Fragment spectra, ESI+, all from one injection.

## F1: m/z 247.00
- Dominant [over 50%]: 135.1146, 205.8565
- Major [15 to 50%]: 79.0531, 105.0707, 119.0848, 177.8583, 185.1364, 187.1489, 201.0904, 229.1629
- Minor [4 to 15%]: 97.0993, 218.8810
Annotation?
Reads as inorganic or metal-containing ion. This scan alone may not settle the call. Confidence 0.78. tR 17.2 min.

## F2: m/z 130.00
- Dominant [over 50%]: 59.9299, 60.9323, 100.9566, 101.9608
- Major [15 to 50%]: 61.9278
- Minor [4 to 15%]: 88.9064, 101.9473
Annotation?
Reads as inorganic or metal-containing ion. Confidence 0.80. tR 17.2 min.

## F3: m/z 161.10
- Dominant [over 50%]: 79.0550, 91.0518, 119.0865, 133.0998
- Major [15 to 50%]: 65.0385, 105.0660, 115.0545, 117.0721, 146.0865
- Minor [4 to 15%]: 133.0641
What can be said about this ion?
Not annotated. tR 17.2 min.

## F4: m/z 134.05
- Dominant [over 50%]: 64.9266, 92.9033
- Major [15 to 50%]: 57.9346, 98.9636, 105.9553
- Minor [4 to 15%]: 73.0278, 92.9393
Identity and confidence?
Reads as inorganic or metal-containing ion. Confidence 0.80. tR 17.2 min.

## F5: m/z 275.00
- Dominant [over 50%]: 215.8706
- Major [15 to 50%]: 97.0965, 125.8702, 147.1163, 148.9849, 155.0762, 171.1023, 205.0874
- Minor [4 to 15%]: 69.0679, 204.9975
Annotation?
Reads as inorganic or metal-containing ion. This scan alone may not settle the call. Confidence 0.78. tR 17.2 min.

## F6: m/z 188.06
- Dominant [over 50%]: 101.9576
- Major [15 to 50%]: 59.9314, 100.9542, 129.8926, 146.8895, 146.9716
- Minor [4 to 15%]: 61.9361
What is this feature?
Reads as inorganic or metal-containing ion. This scan alone may not settle the call. Confidence 0.78. tR 17.2 min.

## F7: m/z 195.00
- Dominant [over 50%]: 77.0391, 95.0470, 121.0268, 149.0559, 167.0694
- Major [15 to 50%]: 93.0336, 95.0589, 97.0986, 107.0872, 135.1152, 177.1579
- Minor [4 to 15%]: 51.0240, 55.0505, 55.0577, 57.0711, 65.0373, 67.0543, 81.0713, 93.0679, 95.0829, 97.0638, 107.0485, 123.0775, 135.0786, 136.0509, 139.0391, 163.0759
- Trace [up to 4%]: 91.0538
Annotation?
Not annotated. tR 17.2 min.

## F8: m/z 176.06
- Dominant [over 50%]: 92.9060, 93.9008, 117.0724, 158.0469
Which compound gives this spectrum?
Reads as inorganic or metal-containing ion. This scan alone may not settle the call. Confidence 0.78. tR 17.2 min.

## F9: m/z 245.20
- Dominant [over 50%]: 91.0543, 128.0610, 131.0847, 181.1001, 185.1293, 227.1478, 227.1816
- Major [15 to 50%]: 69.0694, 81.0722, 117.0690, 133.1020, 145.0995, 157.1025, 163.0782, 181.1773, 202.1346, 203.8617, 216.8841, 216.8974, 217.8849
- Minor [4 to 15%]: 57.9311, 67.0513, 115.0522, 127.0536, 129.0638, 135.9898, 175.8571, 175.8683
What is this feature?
Reads as inorganic or metal-containing ion. This scan alone may not settle the call. Confidence 0.78. tR 17.2 min.

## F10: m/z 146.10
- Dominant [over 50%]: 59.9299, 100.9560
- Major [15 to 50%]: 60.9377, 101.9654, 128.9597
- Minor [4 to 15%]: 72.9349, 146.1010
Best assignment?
Reads as inorganic or metal-containing ion. Confidence 0.80. tR 17.2 min.

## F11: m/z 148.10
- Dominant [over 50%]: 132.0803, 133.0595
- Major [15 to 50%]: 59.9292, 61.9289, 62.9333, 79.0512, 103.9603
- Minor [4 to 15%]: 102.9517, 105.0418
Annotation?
Reads as inorganic or metal-containing ion. This scan alone may not settle the call. Confidence 0.78. tR 17.2 min.

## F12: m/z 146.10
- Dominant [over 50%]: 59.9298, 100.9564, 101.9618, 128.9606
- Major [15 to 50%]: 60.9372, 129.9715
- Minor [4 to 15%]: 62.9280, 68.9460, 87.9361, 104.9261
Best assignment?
Reads as inorganic or metal-containing ion. Confidence 0.80. tR 17.2 min.

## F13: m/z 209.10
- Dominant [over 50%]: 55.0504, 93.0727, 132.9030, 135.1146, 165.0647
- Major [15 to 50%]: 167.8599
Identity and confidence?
Reads as inorganic or metal-containing ion. This scan alone may not settle the call. Confidence 0.78. tR 17.2 min.

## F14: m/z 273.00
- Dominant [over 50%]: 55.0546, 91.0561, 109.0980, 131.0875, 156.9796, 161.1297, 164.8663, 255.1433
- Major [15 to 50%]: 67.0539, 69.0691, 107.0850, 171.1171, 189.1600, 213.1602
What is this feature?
Reads as inorganic or metal-containing ion. This scan alone may not settle the call. Confidence 0.78. tR 17.2 min.

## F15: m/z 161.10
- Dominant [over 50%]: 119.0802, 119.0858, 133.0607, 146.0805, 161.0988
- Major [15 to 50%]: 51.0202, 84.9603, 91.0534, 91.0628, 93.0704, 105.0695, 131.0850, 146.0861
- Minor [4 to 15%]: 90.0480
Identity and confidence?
No confident match or formula. tR 17.2 min.

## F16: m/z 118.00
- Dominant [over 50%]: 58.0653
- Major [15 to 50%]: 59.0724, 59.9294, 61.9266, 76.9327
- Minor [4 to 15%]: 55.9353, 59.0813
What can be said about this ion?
Reads as inorganic or metal-containing ion. This scan alone may not settle the call. Confidence 0.78. tR 17.2 min.

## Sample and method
Organism or sample type: Mus musculus
Mass spectrometer: ABI Sciex 5600 TripleTOF
Study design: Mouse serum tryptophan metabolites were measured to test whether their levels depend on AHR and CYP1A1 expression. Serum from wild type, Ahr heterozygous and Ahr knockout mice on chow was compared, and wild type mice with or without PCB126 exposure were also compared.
Run details: genotype: wild type; material: serum; treatment: none (chow diet); chromatography: Reversed phase; ACQUITY UPLC BEH C18 (100 x 2.1mm,1.7um)
Title: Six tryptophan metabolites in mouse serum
